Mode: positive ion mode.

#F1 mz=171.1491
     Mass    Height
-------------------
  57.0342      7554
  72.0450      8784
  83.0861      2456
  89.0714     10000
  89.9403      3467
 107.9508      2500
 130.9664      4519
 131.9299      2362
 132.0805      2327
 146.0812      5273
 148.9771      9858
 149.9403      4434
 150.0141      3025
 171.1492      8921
Likely formula C9H18N2O ([M+H]+, ion C9H19N2O+). Much of the strong signal is not assigned to this ion. It comes off at 223 s.

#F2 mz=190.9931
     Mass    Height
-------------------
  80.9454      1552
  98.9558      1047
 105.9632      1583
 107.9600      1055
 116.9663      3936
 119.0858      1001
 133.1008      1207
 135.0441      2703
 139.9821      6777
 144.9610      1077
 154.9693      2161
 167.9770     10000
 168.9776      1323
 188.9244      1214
Reads as inorganic or metal-containing ion. It comes off at 224 s.

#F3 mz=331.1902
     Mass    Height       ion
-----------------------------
  74.0970     10000
  81.0703      2042   C6H9+
  93.0704      2681   C7H9+
  95.0859      3203  C7H11+
 107.0859      2893  C8H11+
 109.0649      2057  C7H9O+
 119.0858      2169  C9H11+
 135.0804      2340 C9H11O+
 149.0956      2072 C10H13O+
 157.1013      2153 C12H13+
 159.0800      2183 C11H11O+
 159.1165      2046 C12H15+
 218.9068      2844
 285.1851      2559 C19H25O2+
Likely formula C20H26O4 ([M+H]+, ion C20H27O4+). It comes off at 224 s.
Candidates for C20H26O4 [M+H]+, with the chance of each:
  Sarcostolide C, CC1=CC(=O)CC2=CC(OC2=O)C(C(C)C)CC(=O)C(C)=CCC1, p=15%
  not listed, p=85%

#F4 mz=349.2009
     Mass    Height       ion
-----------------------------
  74.0970     10000
  93.0702      2070   C7H9+
  95.0859      2888  C7H11+
 105.0700      2323   C8H9+
 107.0860      3623  C8H11+
 109.0650      2761  C7H9O+
 119.0854      2455  C9H11+
 123.0807      2360 C8H11O+
 135.0805      3015 C9H11O+
 149.0964      2318 C10H13O+
 157.1010      2297 C12H13+
 285.1846      2917
 331.1907      5923 C20H27O4+
 349.2019      7358 precursor
Likely formula C20H28O5 ([M+H]+, ion C20H29O5+). It comes off at 224 s.

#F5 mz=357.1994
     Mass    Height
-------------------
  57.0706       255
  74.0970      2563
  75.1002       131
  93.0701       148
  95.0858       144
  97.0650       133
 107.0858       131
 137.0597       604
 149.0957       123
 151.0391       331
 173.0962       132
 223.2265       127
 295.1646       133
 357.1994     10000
Small ions: 173.0962 C12H13O+, 151.0391 C8H7O3+, 107.0858 C8H11+, 97.0650 C6H9O+, 95.0858 C7H11+, 93.0701 C7H9+, 74.0970 C4H12N+. Tentative formulas, best first: C21H29N2OS+ 0.12. It comes off at 225 s.

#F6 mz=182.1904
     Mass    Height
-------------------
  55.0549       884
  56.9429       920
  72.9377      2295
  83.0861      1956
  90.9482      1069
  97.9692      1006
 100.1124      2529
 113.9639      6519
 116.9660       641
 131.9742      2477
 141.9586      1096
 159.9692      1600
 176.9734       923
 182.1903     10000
Best ion formula, uncertain: C12H24N+. Much of the strong signal is not assigned to this ion. It comes off at 226 s.

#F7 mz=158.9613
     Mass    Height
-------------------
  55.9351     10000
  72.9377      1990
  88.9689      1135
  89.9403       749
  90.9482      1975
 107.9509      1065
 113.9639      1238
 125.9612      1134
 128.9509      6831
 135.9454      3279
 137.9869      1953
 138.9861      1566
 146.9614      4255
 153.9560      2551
Reads as inorganic or metal-containing ion. It comes off at 226 s.

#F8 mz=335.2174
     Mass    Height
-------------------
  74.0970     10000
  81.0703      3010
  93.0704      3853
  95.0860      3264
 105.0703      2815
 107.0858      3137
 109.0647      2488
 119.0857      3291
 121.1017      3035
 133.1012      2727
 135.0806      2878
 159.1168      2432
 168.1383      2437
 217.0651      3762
Small ions: 168.1383 C10H18NO+, 135.0806 C9H11O+, 133.1012 C10H13+, 121.1017 C9H13+, 119.0857 C9H11+, 109.0647 C7H9O+, 107.0858 C8H11+, 105.0703 C8H9+, 95.0860 C7H11+, 93.0704 C7H9+, 81.0703 C6H9+, 74.0970 C4H12N+. It comes off at 227 s.

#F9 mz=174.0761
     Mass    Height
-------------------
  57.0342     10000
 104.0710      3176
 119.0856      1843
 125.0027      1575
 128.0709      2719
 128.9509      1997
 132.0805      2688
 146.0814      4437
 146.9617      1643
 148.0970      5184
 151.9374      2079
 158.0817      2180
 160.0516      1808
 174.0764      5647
Composition C7H12NO4+; not identified further. It comes off at 228 s.

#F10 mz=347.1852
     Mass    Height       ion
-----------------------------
  74.0970     10000
  81.0702      2448   C6H9+
  93.0701      2277   C7H9+
 105.0701      2285   C8H9+
 107.0859      3655  C8H11+
 109.0650      2568  C7H9O+
 119.0858      2893  C9H11+
 135.0806      2395 C9H11O+
 145.1012      2247 C11H13+
 149.0958      2263 C10H13O+
 283.1694      3748 C19H23O2+
 285.1845      2852
 331.1912      4155
 347.1855      3962 precursor
Composition C20H27O5+; not identified further. It comes off at 228 s.

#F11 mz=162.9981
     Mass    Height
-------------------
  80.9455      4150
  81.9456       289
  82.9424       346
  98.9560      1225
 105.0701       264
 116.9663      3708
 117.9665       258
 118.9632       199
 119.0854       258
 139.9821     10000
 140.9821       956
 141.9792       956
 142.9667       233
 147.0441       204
Reads as inorganic or metal-containing ion. It comes off at 229 s.

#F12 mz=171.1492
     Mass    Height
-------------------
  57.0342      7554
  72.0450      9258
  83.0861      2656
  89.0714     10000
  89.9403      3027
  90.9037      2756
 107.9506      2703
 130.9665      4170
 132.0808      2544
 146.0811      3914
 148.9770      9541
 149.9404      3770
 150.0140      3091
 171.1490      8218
Likely formula C9H18N2O ([M+H]+, ion C9H19N2O+). Much of the strong signal is not assigned to this ion. It comes off at 229 s.

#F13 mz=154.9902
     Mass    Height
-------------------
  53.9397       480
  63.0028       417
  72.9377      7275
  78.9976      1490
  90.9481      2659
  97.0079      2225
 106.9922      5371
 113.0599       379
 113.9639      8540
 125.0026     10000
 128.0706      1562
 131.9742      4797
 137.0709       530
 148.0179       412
Reads as iron adduct ion (FeC4H7N2O+). It comes off at 229 s.

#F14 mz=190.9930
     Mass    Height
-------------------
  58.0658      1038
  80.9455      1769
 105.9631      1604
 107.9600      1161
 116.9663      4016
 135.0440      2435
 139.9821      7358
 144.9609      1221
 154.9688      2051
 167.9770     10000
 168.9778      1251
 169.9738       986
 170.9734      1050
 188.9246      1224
Reads as inorganic or metal-containing ion. It comes off at 230 s.

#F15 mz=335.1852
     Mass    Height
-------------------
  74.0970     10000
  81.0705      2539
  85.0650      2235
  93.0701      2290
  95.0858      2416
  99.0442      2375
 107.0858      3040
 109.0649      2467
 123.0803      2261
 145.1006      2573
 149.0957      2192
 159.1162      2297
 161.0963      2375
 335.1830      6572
Small ions: 123.0803 C8H11O+, 109.0649 C7H9O+, 107.0858 C8H11+, 99.0442 C5H7O2+, 95.0858 C7H11+, 93.0701 C7H9+, 85.0650 C5H9O+, 81.0705 C6H9+, 74.0970 C4H12N+. It comes off at 231 s.

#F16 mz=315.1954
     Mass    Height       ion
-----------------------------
  74.0970      3701
  81.0703      1707   C6H9+
  93.0701      1527   C7H9+
 105.0700      1519   C8H9+
 107.0864      1625  C8H11+
 109.1015      2314  C8H13+
 147.0804     10000 C10H11O+
 161.0962      2009 C11H13O+
 173.0956      1990 C12H13O+
 175.1118      1793 C12H15O+
 187.1116      4097 C13H15O+
 269.1890      2285
 299.1678      1653
 315.1995      3118 precursor
Likely formula C20H26O3 ([M+H]+, ion C20H27O3+). It comes off at 231 s.
Candidates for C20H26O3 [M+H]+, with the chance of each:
  12-Oxograndiflorenic acid, C=C1CC23CCC4C(C)(C(=O)O)CCCC4(C)C2=CC(=O)C1C3, p=6%
  CC(C)c1ccc2c(c1)C(=O)CC1C(C)(C(=O)O)CCCC21C, p=4%
  not listed, p=90%

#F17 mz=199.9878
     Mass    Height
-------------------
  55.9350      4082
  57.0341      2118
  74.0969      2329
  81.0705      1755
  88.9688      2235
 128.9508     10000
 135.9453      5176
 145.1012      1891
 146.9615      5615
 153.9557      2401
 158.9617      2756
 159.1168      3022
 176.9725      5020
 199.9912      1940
Reads as inorganic or metal-containing ion. This scan alone may not settle the call. It comes off at 231 s.

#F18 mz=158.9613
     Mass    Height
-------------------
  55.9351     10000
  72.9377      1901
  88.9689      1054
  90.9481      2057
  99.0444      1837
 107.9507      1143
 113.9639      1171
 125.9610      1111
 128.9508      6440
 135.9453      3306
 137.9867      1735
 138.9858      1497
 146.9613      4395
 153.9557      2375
Reads as inorganic or metal-containing ion. It comes off at 231 s.

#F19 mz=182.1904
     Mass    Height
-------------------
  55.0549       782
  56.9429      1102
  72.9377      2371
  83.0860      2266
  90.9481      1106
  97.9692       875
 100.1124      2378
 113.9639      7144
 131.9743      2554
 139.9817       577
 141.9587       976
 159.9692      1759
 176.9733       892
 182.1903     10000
Best ion formula, uncertain: C12H24N+. Much of the strong signal is not assigned to this ion. It comes off at 231 s.

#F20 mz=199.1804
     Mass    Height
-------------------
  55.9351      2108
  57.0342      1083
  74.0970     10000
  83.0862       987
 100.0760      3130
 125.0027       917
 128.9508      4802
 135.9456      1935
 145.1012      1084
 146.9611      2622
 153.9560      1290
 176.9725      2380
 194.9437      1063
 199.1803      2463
Composition C11H23N2O+; not identified further. This scan alone may not settle the call. It comes off at 232 s.

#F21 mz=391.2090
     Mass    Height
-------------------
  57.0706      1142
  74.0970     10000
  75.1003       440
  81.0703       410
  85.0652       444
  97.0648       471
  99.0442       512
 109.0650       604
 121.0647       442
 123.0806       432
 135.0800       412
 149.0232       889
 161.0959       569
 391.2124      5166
Likely formula C20H32O6 ([M+Na]+, ion C20H32NaO6+). Much of the strong signal is not assigned to this ion. It comes off at 232 s.

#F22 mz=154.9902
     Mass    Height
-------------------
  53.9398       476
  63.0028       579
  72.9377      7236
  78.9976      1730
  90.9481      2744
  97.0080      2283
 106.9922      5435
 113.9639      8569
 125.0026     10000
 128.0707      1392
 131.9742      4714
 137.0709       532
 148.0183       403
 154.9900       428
Reads as iron adduct ion (FeC4H7N2O+). It comes off at 235 s.

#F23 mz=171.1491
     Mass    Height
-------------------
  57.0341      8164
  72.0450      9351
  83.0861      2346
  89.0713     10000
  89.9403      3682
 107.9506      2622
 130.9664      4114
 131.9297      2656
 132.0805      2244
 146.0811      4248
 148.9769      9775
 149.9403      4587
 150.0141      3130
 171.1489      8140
Likely formula C9H18N2O ([M+H]+, ion C9H19N2O+). Much of the strong signal is not assigned to this ion. It comes off at 235 s.

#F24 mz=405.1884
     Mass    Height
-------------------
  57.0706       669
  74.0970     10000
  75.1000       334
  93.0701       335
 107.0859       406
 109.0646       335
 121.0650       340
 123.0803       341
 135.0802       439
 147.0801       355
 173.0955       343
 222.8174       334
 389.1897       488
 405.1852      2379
Best ion formula, uncertain: C20H30NaO7+. Much of the strong signal is not assigned to this ion. It comes off at 235 s.

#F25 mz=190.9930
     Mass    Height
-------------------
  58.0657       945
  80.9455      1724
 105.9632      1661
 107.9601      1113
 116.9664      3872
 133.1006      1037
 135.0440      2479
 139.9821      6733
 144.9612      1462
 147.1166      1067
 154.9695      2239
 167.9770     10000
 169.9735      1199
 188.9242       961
Reads as inorganic or metal-containing ion. It comes off at 236 s.

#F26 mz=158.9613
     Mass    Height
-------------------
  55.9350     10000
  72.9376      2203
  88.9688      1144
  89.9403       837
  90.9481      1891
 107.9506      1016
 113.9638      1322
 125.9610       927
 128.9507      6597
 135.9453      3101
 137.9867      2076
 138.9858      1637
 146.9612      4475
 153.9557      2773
Reads as inorganic or metal-containing ion. It comes off at 237 s.

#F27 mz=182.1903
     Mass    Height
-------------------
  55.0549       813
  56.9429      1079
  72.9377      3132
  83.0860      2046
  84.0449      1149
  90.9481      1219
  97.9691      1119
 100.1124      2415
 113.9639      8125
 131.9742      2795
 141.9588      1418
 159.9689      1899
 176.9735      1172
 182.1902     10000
Best ion formula, uncertain: C12H24N+. Much of the strong signal is not assigned to this ion. It comes off at 237 s.

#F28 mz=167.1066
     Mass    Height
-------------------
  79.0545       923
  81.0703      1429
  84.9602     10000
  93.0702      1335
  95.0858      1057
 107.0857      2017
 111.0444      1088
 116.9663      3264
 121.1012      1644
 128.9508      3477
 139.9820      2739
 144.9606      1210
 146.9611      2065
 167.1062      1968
Likely formula C10H14O2 ([M+H]+, ion C10H15O2+). Much of the strong signal is not assigned to this ion. It comes off at 237 s.

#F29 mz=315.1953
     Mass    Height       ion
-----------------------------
  74.0969     10000
  81.0702      2266   C6H9+
  93.0702      2147   C7H9+
  95.0860      3210  C7H11+
 107.0856      4316  C8H11+
 119.0857      2698  C9H11+
 131.0851      2578 C10H11+
 133.1012      2798 C10H13+
 145.1010      2083 C11H13+
 147.0807      2805 C10H11O+
 149.0957      2205 C10H13O+
 159.0799      2096 C11H11O+
 161.0956      2166 C11H13O+
 187.1117      4102 C13H15O+
Composition C20H27O3+; not identified further. It comes off at 237 s.

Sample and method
Source given for the study: environmental samples
Acquired on: Q Exactive HF
Study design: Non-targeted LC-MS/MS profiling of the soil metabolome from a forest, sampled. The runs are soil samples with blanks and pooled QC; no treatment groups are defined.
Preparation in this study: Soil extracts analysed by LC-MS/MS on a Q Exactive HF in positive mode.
Material: forest soil
Setting: forest
Method: positive mode LC-MS/MS, Q Exactive HF
Project: Tuebingen Forest Soil Meta-Metabolome
